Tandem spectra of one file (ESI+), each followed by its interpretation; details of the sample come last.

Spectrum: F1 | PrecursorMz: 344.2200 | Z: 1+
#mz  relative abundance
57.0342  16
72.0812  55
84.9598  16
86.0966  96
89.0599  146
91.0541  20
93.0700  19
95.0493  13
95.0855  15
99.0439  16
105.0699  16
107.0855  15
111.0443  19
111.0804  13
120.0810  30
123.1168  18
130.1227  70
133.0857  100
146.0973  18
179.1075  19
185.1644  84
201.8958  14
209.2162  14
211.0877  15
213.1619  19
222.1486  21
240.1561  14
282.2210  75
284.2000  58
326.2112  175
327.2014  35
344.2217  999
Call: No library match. No confident formula. Precursor loses C2H4O2 to 284.2000. Low-mass fragments fit 146.0973 C10H12N+, 123.1168 C9H15+, 120.0810 C8H10N+, 111.0443 C6H7O2+, 107.0855 C8H11+, 105.0699 C8H9+, 95.0855 C7H11+, 95.0493 C6H7O+, 93.0700 C7H9+, 91.0541 C7H7+, 89.0599 C4H9O2+, 86.0966 C5H12N+, 72.0812 C4H10N+, 57.0342 C3H5O+. Often a marker: 120.0810 (phenylalanine immonium), 89.0599 (polyethylene glycol unit), 86.0966 (leucine or isoleucine immonium); isomers are possible. Observed at 2.1 min.

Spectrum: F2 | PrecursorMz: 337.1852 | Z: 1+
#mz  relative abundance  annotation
57.0341  92  C3H5O+
61.0289  37
67.0546  84  C5H7+
69.0338  999  C4H5O+
71.0494  45  C4H7O+
81.0337  93  C5H5O+
83.0493  261  C5H7O+
85.0285  207  C4H5O2+
86.0965  84
87.0439  136  C4H7O2+
89.0599  170  C4H9O2+
95.0491  78  C6H7O+
95.0860  87  C7H11+
97.0286  37
99.0441  289  C5H7O2+
103.0391  108  C4H7O3+
109.0283  31
109.1013  209  C8H13+
111.0441  333  C6H7O2+
127.0392  83  C6H7O3+
128.1068  101
129.0546  472  C6H9O3+
133.0863  42  C6H13O3+
137.0963  39
139.1121  45  C9H15O+
143.1181  49
147.0652  603  C6H11O4+
155.1066  236  C9H15O2+
157.1227  34
161.0959  29
165.0760  617  C6H13O5+
173.1175  218  C9H17O3+
269.0471  37
283.1523  168
301.1626  193
315.0516  29
Call: Ion formula probably C15H29O8+. Observed at 2.2 min.

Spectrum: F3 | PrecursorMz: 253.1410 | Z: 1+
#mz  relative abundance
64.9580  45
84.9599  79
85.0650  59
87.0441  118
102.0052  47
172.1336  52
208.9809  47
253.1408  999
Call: Ion formula probably C12H22NaO4+. Observed at 1.9 min.

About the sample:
Source given for the study: environmental samples
MS platform: Q Exactive
Preparation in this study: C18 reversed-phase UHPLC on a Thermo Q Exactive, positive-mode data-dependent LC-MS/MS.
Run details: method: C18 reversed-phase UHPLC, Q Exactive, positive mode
Study: EMP 500 Metabolomics
